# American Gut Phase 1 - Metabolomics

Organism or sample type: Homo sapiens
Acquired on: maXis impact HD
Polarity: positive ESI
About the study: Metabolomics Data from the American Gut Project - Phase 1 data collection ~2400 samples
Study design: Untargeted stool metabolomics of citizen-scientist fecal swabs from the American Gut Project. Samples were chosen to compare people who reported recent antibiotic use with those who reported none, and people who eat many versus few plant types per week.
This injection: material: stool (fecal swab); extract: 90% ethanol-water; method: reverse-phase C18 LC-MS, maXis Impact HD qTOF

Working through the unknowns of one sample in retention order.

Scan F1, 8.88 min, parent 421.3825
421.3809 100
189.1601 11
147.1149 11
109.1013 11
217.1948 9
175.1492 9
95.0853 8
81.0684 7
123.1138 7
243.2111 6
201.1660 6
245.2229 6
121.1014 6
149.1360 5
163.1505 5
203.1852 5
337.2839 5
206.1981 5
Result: Tentative composition C31H49+. This scan alone may not settle the call.

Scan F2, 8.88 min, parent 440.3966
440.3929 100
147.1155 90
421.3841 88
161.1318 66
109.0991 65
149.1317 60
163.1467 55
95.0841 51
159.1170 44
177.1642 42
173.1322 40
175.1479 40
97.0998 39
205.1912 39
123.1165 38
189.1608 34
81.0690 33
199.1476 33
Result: The ion is C31H51O+. What was isolated is the M+1 isotope of that ion.

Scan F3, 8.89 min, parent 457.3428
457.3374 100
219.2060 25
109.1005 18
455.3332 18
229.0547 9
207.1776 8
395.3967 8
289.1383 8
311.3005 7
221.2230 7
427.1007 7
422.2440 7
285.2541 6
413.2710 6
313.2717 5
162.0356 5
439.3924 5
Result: Tentative composition C28H45N2O3+.

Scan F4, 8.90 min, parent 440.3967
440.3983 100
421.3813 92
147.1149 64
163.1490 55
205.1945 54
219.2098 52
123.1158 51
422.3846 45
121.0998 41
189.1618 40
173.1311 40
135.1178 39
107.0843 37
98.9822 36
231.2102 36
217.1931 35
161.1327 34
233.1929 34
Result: Tentative composition C31H51O+. What was isolated is the M+1 isotope of that ion.

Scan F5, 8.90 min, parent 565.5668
282.2774 100 C18H36NO+
565.5649 88 precursor
310.3093 80 C20H40NO+
311.3118 21
309.3282 21
281.2956 20
299.3053 19 C18H39N2O+
283.2871 10
327.3399 10
563.3782 7
284.2888 5
328.3418 5
312.3241 5 C20H42NO+
563.2902 4
562.3755 4
281.9224 4
562.3173 4
191.1510 4
Result: Likely N-[2-(hexadecanoylamino)ethyl]octadecanamide, CCCCCCCCCCCCCCCCCC(=O)NCCNC(=O)CCCCCCCCCCCCCCC or a close isomer (C36H72N2O2, [M+H]+). Likely class: Fatty Acyls. This scan alone may not settle the call. Estimated probability 0.74.
Chance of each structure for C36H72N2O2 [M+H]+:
- N-[2-(hexadecanoylamino)ethyl]octadecanamide, CCCCCCCCCCCCCCCCCC(=O)NCCNC(=O)CCCCCCCCCCCCCCC (74%)
- other (26%)

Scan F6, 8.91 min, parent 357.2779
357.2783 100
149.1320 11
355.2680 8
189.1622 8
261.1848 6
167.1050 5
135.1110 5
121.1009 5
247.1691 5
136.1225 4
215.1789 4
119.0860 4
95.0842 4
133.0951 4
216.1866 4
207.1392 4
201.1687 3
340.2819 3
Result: Tentative composition C24H37O2+.

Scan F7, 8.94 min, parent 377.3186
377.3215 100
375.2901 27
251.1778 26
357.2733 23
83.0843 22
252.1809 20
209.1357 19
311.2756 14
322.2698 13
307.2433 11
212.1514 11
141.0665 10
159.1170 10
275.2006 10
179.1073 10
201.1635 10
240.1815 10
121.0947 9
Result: Fragments with one fitting formula: 83.0843 C6H11+.

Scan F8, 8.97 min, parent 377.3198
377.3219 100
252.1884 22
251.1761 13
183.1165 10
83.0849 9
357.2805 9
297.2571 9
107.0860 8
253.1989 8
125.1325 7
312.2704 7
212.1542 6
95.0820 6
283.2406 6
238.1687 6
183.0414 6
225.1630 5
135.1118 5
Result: Fragments with one fitting formula: 135.1118 C5H15N2O2+, 125.1325 C9H17+, 83.0849 C6H11+.

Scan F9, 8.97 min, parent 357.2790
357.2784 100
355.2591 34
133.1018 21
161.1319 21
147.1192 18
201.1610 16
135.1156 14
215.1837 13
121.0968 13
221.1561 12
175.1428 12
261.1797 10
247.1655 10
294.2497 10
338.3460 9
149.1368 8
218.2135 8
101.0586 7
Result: The ion is C24H37O2+.

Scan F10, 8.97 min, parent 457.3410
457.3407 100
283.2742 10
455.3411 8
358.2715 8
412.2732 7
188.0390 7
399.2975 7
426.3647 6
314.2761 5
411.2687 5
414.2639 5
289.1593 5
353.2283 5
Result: Tentative composition C28H45N2O3+. This scan alone may not settle the call.

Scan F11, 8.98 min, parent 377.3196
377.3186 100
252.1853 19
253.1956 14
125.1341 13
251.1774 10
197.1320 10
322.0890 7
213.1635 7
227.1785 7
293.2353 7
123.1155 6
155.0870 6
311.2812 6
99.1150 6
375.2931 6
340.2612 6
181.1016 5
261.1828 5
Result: The ion is C28H41+. This scan alone may not settle the call.

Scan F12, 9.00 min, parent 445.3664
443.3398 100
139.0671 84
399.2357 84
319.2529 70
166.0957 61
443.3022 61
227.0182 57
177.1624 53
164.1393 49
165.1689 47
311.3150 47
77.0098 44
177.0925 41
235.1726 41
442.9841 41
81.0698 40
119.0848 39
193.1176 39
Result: Tentative composition C29H49O3+. This scan alone may not settle the call.

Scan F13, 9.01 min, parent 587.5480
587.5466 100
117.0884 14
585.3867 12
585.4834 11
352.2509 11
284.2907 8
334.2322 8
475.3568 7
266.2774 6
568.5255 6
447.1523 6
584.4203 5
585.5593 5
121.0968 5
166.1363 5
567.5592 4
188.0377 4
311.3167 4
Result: Tentative composition C36H72N2NaO2+. This ion alone may not settle the call.

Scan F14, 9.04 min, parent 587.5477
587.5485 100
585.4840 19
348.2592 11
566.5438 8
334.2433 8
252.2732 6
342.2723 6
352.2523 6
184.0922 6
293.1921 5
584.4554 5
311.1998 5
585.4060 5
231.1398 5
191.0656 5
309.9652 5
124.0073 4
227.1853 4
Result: Tentative composition C36H72N2NaO2+. This ion alone may not settle the call.

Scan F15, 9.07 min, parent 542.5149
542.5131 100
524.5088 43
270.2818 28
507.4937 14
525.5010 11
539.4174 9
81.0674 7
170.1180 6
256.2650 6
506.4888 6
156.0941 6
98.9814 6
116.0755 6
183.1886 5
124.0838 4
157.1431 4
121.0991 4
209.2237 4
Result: Tentative composition C33H68NO4+.

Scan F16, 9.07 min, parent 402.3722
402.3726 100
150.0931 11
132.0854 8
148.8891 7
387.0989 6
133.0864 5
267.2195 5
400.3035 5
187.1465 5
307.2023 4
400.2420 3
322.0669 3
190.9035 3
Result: Tentative composition C27H48NO+. This scan alone may not settle the call.

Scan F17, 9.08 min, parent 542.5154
542.5121 100 precursor
524.4987 54 C33H66NO3+ (H2O lost)
270.2766 17 C17H36NO+
506.4938 16
525.5009 15
252.2716 13
507.4959 8
257.2688 7
526.5049 7
539.4435 6
271.2868 5
87.0381 4
524.4260 4
81.0687 4 C6H9+
237.2266 4
240.2691 4
488.4859 4
414.2339 4
Result: C33H68NO4+; most likely C33H67NO4 as [M+H]+. No structure assigned. This scan alone may not settle the call. Estimated probability 0.81.

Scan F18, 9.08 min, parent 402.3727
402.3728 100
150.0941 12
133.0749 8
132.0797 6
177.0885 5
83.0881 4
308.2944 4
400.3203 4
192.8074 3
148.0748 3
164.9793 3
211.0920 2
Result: Tentative composition C27H48NO+. This scan alone may not settle the call.

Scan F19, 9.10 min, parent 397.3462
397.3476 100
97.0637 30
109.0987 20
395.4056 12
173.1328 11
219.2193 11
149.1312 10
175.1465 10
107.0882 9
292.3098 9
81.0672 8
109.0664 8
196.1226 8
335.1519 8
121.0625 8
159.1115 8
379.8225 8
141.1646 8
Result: Fragments with one fitting formula: 149.1312 C11H17+.

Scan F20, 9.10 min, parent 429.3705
165.0902 100 C10H13O2+
429.3690 82 precursor
427.3018 73
177.0892 38 C11H13O2+
191.1074 35
411.3682 14
303.2294 13 C20H31O2+
149.0963 13
373.3222 12
162.0677 10
115.0495 9
147.0605 9
203.1052 9 C13H15O2+
421.2712 9
135.0785 8
189.0871 8
229.1549 8
192.1104 8
Result: The ion is C29H49O2+. This scan alone may not settle the call. Estimated probability 0.97.

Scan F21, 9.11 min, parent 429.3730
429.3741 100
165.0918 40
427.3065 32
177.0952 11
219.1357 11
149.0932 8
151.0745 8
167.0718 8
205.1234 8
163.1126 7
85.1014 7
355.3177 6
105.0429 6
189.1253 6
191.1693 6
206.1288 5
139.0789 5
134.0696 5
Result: Fragments with one fitting formula: 134.0696 C7H8N3+, 85.1014 C6H13+.

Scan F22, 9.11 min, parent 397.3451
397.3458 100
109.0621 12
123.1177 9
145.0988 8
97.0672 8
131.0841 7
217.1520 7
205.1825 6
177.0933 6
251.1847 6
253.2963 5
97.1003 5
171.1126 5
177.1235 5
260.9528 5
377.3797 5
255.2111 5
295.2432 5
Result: The ion is C28H45O+. This scan alone may not settle the call.

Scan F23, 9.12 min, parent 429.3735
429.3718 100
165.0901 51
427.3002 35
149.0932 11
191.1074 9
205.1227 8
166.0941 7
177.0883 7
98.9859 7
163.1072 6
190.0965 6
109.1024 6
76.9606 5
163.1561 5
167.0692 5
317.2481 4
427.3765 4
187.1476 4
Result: The ion is C29H49O2+.

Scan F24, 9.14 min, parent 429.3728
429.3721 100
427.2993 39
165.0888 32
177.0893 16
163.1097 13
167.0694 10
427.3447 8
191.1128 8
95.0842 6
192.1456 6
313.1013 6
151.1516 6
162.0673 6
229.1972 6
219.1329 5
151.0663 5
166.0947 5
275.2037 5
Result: Tentative composition C29H49O2+.

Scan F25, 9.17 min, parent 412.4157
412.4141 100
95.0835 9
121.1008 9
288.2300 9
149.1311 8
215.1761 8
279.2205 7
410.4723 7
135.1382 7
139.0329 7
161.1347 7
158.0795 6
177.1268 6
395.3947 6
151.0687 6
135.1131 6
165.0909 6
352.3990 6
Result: Tentative composition C26H54NO2+. This scan alone may not settle the call.
